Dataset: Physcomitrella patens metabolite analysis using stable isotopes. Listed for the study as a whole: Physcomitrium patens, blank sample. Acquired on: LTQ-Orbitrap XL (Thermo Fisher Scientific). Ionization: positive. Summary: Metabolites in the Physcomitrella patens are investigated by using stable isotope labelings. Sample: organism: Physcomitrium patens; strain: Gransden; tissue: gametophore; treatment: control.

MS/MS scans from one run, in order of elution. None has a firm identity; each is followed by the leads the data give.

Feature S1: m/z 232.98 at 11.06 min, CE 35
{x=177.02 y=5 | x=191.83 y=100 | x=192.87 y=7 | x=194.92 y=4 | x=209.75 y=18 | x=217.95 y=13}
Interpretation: Likely inorganic or metal-containing ion. This scan alone may not settle the call.

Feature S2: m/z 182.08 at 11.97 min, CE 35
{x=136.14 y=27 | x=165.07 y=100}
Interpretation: Ion formula C9H12NO3+; adduct and structure open. This scan alone may not settle the call.

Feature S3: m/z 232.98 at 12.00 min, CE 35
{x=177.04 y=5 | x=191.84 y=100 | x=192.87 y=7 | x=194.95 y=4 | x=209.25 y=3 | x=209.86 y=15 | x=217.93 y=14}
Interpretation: Likely inorganic or metal-containing ion. This scan alone may not settle the call.
